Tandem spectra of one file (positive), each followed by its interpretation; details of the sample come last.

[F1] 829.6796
1) <116.9703, 11>
2) <184.0737, 57> C5H15NO4P+
3) <195.0347, 100>
4) <196.0366, 16>
5) <217.0205, 5>
6) <314.2779, 4>
7) <499.4468, 7> C29H59N2O4+
8) <518.4283, 15>
9) <551.4849, 19>
10) <565.4231, 21> C30H62O7P+
11) <573.4413, 6> C31H62N2O5P+
12) <573.4886, 6>
13) <601.5043, 17>
14) <605.4572, 8> C33H66O7P+
15) <617.9991, 12>
16) <626.5142, 16> C33H73NO7P+
17) <646.4857, 6>
18) <673.6158, 8> C44H81O4+ (C3H13N2O3P lost)
19) <769.3950, 4>
20) <769.4908, 7>
21) <769.5867, 4>
22) <770.4730, 14>
23) <811.6902, 12>
24) <812.6309, 5>
25) <827.0726, 18>
Assignment: Best ion formula, uncertain: C47H94N2O7P+. Retention 536 s.

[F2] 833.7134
1) <184.0727, 15> C5H15NO4P+
2) <185.0785, 4>
3) <195.0323, 2>
4) <389.2687, 1> C24H37O4+
5) <505.3029, 1>
6) <515.3527, 1>
7) <602.5270, 1> C35H73NO4P+
8) <637.4166, 1>
9) <639.6034, 1>
10) <650.5106, 5> C35H73NO7P+ (C12H25N lost)
11) <650.5863, 2> C37H81NO5P+ (C10H17NO2 lost)
12) <667.4337, 1>
13) <757.5966, 1>
14) <773.5578, 1>
15) <773.6022, 7>
16) <773.6368, 3> C45H90O7P+ (C2H8N2 lost)
17) <774.4927, 3>
18) <774.5231, 4>
19) <774.5735, 4>
20) <799.6186, 1>
21) <815.6594, 3>
22) <830.8757, 1>
23) <833.7133, 100> C47H98N2O7P+ (precursor)
Assignment: Likely the lipid PC O-39:1 (C47H94NO7P, [M+NH4]+). A better scan would help confirm this. Retention 543 s.

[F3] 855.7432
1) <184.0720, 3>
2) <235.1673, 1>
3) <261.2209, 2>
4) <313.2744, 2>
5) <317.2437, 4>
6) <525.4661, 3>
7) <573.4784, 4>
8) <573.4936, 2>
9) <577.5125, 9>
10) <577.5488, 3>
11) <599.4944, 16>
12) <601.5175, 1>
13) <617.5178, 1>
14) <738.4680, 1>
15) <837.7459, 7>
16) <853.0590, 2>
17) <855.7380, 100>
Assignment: Best ion formula, uncertain: C55H99O6+. Retention 561 s.

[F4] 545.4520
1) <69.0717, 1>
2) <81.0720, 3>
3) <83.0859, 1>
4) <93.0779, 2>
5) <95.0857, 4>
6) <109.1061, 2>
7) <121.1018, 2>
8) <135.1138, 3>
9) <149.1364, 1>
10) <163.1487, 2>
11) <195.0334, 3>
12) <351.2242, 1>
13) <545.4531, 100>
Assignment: Low-mass fragments fit 163.1487 C12H19+, 121.1018 C9H13+, 95.0857 C7H11+, 83.0859 C6H11+. Formula: undetermined. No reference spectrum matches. Retention 579 s.

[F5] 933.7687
1) <59.0652, 4>
2) <283.2105, 1>
3) <599.4903, 1>
4) <848.5786, 1>
5) <848.6779, 11> C54H90NO6+ (C5H11N lost)
6) <856.7383, 1> C54H98NO6+ (C5H3N lost)
7) <873.5377, 1>
8) <873.6909, 1>
9) <873.7148, 1>
10) <879.7273, 2> C56H97NO6+•
11) <921.6884, 3>
12) <930.8613, 1>
13) <933.7825, 100>
Assignment: Best ion formula, uncertain: C59H101N2O6+. This ion alone may not settle the call. Retention 581 s.

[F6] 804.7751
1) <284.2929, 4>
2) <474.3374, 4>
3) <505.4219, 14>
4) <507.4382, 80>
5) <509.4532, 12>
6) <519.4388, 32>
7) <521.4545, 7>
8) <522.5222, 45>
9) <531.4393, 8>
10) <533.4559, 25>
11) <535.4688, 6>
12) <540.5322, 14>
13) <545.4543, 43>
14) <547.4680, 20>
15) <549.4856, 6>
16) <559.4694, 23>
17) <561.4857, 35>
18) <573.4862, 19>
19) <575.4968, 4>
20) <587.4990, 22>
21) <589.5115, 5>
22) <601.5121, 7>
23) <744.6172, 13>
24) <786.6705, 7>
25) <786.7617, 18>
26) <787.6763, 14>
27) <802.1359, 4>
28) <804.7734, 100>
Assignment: Best ion formula, uncertain: C52H102NO4+. Retention 585 s.

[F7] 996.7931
1) <293.2266, 2> C22H29+
2) <296.2718, 1>
3) <311.2316, 3>
4) <339.2833, 1>
5) <575.5035, 1> C37H67O4+
6) <576.5202, 1> C33H70NO6+
7) <577.5166, 2> C37H69O4+
8) <578.5167, 4> C36H68NO4+
9) <579.5342, 1> C37H71O4+
10) <599.5062, 5>
11) <600.4995, 2> C38H66NO4+
12) <601.5117, 5>
13) <602.5291, 4> C42H68NO+
14) <603.5222, 7> C38H69NO4+•
15) <604.5439, 2> C42H70NO+
16) <613.1882, 2>
17) <625.5172, 4> C41H69O4+
18) <627.5246, 2>
19) <649.5325, 2> C47H69O+
20) <651.5309, 25> C43H71O4+
21) <695.4902, 1>
22) <695.5093, 2>
23) <877.7502, 2>
24) <906.6367, 1>
25) <936.5605, 2>
26) <979.6621, 2>
27) <979.7900, 11>
28) <996.8004, 100> C65H106NO6+ (precursor)
Assignment: Best ion formula, uncertain: C65H106NO6+. A better scan would help confirm this. Retention 614 s.

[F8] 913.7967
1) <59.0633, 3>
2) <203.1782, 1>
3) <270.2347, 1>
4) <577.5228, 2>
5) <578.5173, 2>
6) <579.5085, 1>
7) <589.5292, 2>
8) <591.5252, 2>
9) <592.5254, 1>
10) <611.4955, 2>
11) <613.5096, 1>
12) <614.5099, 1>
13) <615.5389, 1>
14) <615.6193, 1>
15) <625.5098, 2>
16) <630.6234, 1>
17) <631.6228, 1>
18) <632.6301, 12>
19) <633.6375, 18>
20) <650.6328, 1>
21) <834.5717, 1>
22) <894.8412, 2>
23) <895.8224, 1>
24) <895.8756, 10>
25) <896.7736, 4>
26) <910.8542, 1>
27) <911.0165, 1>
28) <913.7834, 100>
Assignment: Best ion formula, uncertain: C58H106NO6+. The selected precursor is its M+1 isotope peak. Retention 616 s.

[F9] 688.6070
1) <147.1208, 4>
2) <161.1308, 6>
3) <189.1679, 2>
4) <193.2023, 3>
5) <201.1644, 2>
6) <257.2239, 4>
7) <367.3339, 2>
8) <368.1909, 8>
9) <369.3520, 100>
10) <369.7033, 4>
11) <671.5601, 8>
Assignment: Formula: undetermined. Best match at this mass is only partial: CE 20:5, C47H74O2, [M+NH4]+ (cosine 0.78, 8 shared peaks). Retention 625 s.

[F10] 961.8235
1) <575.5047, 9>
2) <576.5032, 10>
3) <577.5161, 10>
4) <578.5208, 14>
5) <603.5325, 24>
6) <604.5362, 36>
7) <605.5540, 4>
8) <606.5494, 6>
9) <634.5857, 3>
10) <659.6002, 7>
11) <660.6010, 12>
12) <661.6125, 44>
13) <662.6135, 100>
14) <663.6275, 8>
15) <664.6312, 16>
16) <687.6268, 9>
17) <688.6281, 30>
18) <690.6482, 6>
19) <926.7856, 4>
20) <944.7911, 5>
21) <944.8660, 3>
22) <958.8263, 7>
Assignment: Best ion formula, uncertain: C61H110NaO6+. This ion alone may not settle the call. Retention 676 s.

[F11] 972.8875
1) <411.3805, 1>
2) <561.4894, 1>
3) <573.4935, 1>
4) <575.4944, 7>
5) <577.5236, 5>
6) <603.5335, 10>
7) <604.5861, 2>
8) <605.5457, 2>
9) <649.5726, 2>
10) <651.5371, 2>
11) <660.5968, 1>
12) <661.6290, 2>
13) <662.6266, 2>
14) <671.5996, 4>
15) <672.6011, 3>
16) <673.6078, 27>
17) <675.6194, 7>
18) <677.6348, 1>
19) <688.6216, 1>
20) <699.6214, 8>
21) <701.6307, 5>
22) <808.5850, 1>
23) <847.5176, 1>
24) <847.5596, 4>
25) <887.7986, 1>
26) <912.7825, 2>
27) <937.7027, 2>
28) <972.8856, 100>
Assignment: Formula: undetermined. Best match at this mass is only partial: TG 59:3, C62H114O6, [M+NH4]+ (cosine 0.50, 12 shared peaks). Retention 677 s.

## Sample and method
Source: Homo sapiens
Method: QTOF positive mode
Material: plasma
Project: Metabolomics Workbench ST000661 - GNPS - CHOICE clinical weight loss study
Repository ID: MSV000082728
